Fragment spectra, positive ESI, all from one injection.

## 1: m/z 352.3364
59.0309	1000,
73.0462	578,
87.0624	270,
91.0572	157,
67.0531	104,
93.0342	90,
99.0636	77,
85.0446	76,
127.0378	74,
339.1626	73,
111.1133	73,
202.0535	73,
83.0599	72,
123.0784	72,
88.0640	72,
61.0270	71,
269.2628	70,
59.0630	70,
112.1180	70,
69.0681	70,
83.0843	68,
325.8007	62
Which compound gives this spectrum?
Low-mass fragments fit 83.0843 C6H11+, 83.0599 C4H7N2+, 67.0531 C5H7+, 61.0270 C2H5O2+. RT = 314 s

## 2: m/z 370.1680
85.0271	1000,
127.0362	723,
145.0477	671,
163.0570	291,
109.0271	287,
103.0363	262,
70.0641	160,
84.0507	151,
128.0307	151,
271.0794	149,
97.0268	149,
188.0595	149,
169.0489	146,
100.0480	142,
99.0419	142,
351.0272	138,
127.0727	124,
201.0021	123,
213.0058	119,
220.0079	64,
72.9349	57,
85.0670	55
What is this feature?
The ion is C14H28NO10+. This scan alone may not settle the call. (p = 0.96). RT = 305 s

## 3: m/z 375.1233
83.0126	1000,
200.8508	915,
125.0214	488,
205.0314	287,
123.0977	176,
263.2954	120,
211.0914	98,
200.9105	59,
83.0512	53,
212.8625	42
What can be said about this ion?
Ion formula probably C14H24NaO10+. This scan alone may not settle the call. (p = 0.72). RT = 309 s.
Structure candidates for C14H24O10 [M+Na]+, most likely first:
CCOC1OC(COC(=O)CC(C)(O)CC(=O)O)C(O)C(O)C1O 9%
2-O-acetyl-abequopyranosyl-(1->3)-mannopyranose, CC(=O)OC1CC(O)C(C)OC1OC1C(O)C(O)OC(CO)C1O 3%
CCOC1OC(CO)C(OC(=O)CC(C)(O)CC(=O)O)C(O)C1O 3%
not listed 85%

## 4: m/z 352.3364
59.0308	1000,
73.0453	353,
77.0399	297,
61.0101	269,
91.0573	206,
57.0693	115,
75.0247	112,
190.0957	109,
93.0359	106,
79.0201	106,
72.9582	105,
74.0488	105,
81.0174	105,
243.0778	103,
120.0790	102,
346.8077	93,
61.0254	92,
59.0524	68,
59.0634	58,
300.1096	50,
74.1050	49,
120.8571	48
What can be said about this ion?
Low-mass fragments fit 120.0790 C8H10N+, 57.0693 C4H9+. RT = 315 s

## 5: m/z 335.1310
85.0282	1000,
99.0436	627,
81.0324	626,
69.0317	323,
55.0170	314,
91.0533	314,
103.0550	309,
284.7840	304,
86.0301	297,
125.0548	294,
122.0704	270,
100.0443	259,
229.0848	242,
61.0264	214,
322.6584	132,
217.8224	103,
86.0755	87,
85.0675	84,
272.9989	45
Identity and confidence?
Assigned ions: 99.0436 C5H7O2+, 85.0282 C4H5O2+. Ion formula probably C14H23O9+. (p = 0.77). RT = 307 s

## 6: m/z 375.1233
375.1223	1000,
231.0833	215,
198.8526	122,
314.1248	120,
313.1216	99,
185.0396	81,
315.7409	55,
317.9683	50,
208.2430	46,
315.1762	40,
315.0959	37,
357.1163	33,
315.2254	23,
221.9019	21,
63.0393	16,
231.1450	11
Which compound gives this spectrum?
Ion formula probably C14H24NaO10+. RT = 309 s

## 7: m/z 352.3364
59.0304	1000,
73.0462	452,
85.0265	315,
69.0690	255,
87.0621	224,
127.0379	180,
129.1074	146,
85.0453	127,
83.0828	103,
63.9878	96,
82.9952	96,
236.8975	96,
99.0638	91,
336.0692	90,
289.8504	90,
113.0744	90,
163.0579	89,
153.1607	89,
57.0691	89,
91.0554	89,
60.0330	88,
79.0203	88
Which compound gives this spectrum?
Low-mass fragments fit 69.0690 C5H9+, 57.0691 C4H9+. RT = 310 s

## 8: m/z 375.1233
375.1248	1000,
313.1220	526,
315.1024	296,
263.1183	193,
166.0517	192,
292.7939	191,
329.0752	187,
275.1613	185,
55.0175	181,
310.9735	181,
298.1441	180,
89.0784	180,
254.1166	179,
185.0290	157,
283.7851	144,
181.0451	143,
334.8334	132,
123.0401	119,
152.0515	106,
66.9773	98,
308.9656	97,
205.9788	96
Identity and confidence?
Precursor loses C2H4O2 to 315.1024. Ion formula probably C14H24NaO10+. RT = 316 s

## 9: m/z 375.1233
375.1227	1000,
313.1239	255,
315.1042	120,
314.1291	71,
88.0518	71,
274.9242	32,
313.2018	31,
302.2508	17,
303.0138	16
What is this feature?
Ion formula probably C14H24NaO10+. (p = 0.53). RT = 305 s.
Structure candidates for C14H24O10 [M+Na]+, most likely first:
CCOC1OC(COC(=O)CC(C)(O)CC(=O)O)C(O)C(O)C1O 15%
not listed 85%

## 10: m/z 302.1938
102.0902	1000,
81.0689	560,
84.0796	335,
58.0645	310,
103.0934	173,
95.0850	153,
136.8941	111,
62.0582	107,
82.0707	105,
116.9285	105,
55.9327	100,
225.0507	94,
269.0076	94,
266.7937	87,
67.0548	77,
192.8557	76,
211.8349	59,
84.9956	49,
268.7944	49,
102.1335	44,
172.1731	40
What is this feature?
C15H28NO5+; most likely C15H27NO5 as [M+H]+. No structure assigned. (p = 0.74). RT = 318 s.
Structure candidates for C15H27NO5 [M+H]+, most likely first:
CC1(C)CC(OC(=O)CCC(=O)O)CC(C)(C)N1CCO 14%
not listed 86%

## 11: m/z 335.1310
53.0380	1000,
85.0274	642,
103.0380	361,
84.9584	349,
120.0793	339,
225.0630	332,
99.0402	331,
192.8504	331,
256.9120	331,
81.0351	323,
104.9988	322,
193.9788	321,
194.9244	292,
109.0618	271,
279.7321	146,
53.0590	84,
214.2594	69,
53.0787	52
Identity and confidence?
Low-mass fragments fit 120.0793 C8H10N+, 103.0380 C4H7O3+, 85.0274 C4H5O2+, 53.0380 C4H5+. Often a marker: 120.0793 (phenylalanine immonium); isomers are possible. RT = 312 s

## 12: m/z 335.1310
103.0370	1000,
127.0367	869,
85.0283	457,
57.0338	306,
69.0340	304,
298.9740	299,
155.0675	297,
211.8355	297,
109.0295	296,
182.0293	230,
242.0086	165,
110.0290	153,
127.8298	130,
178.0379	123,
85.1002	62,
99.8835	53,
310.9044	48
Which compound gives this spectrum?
Precursor loses C6H12O6 to 155.0675. Ion formula probably C14H23O9+. This scan alone may not settle the call. Some main peaks are unassigned, so the spectrum may be mixed. RT = 311 s

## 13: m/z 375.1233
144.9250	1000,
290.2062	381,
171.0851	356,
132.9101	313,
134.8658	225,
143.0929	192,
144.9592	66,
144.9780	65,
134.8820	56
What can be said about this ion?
Ion formula probably C14H24NaO10+. This scan alone may not settle the call. Some main peaks are unassigned, so the spectrum may be mixed. RT = 305 s

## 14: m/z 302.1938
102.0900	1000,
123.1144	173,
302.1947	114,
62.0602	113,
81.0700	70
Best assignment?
C15H28NO5+; most likely C15H27NO5 as [M+H]+. No structure assigned. This scan alone may not settle the call. (p = 0.77). RT = 317 s.
Structure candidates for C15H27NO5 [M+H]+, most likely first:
CC1(C)CC(OC(=O)CCC(=O)O)CC(C)(C)N1CCO 16%
not listed 84%

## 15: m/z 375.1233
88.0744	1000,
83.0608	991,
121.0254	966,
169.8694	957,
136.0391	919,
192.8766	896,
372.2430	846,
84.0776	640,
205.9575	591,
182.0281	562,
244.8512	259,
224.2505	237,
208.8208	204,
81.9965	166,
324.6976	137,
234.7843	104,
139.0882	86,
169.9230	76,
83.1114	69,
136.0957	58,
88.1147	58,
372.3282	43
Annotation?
Ion formula probably C14H24NaO10+. This scan alone may not settle the call. Some main peaks are unassigned, so the spectrum may be mixed. RT = 316 s

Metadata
Sample origin: Brachypodium distachyon
MS platform: 6520 Quadrupole Time-of-Flight LC/MS
Preparation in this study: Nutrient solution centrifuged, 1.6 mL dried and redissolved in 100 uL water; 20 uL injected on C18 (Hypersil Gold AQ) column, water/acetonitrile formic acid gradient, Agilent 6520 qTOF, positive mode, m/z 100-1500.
Material: plant growth solution
Strain: Bd21 and SBW25
Data set: Exometabolome of Brachypodium and rhizosphere Pseudomonas fluorescens with and without Fe
